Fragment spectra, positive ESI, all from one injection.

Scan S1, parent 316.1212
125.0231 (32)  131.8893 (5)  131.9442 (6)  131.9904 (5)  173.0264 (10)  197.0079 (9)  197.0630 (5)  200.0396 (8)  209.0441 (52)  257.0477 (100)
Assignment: Precursor loses C3H9N to 257.0477. Formula candidates: C14H22NO5S+, score 0.63. The first would be C14H21NO5S as [M+H]+. Assuming C14H22NO5S+: fragment formulas: 257.0477 C11H13O5S+, 209.0441 C10H9O5+, 197.0630 C10H13O2S+, 173.0264 C7H9O3S+, 125.0231 C6H5O3+. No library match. Retention time: 5.0 min.

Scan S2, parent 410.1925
197.0326 (6)  197.1487 (5)  251.1031 (14)  270.1559 (6)  279.0975 (100)[C13H15N2O5+]  316.1291 (12)[C16H18N3O4+]  340.9319 (9)  340.9663 (12)  352.8521 (6)  392.1821 (13)[C19H26N3O6+]
Assignment: Ion C19H28N3O7+, likely [M+H]+ of C19H27N3O7; structure open. A better scan would help confirm this. Retention time: 5.0 min.

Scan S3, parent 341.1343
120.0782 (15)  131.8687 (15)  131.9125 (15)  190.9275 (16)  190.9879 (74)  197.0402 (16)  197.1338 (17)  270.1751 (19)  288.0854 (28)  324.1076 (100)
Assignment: Best ion formula, uncertain: C15H21N2O7+. Retention time: 5.0 min.

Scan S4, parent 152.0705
70.9168 (10)  70.9211 (14)  70.9350 (8)  70.9431 (14)  70.9471 (10)  70.9609 (8)  70.9774 (10)  110.0596 (100)[C6H8NO+]  120.0691 (8)  134.0598 (10)[C8H8NO+]
Assignment: Tentatively Acetaminophen, CC(=O)Nc1ccc(O)cc1 (C8H9NO2, [M+H]+). Retention time: 5.1 min.
Possible structures for C8H9NO2 [M+H]+ (probability): Acetaminophen, CC(=O)Nc1ccc(O)cc1, p=56% | N-[(E)-2-(furan-3-yl)ethenyl]acetamide, CC(=O)NC=Cc1ccoc1, p=8% | other, p=36%

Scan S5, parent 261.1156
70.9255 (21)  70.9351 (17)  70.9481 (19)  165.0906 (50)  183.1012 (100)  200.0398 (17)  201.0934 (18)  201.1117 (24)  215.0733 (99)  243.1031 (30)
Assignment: Precursor loses C2H6O to 215.0733, C2H4O2 to 201.0934. Formula candidates: C12H21O4S+, score 0.50. The first would be C12H20O4S as [M+H]+. Assuming C12H21O4S+: peaks explained: 215.0733 C10H15O3S+, 201.1117 C10H17O4+, 201.0934 C10H17O2S+, 183.1012 C10H15O3+, 165.0906 C10H13O2+. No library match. Retention time: 5.2 min.

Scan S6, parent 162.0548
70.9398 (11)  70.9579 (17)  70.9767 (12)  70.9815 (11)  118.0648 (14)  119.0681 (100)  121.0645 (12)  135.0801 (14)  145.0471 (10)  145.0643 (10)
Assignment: Best ion formula, uncertain: C9H8NO2+. Some main peaks are unassigned, so the spectrum may be mixed. Retention time: 5.3 min.

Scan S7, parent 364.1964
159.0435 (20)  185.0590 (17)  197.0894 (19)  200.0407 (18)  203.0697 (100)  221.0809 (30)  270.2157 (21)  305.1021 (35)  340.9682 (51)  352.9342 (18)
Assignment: Composition C16H30NO8+; not identified further. A better scan would help confirm this. Some main peaks are unassigned, so the spectrum may be mixed. Retention time: 5.5 min.

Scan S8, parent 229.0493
70.9214 (8)  70.9313 (7)  70.9380 (9)  70.9556 (11)  70.9752 (8)  70.9934 (7)  71.0225 (7)  157.0647 (58)[C11H9O+]  185.0595 (100)[C12H9O2+]  200.0405 (8)
Assignment: Ion C13H9O4+, likely [M+H]+ of C13H8O4; structure open. Retention time: 5.5 min.
Possible structures for C13H8O4 [M+H]+ (probability): Urolithin, O=c1oc2cc(O)ccc2c2ccc(O)cc12, p=24% | 8,9-dihydroxybenzo[c]chromen-6-one, O=c1oc2ccccc2c2cc(O)c(O)cc12, p=3% | other, p=73%

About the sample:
Species: Homo sapiens
MS platform: LTQ Orbitrap
Run details: material: urine; time: 48 h; treatment: blueberry (Vaccinium corymbosum) supplement; method: positive ionization, DDA, LTQ Orbitrap
Project: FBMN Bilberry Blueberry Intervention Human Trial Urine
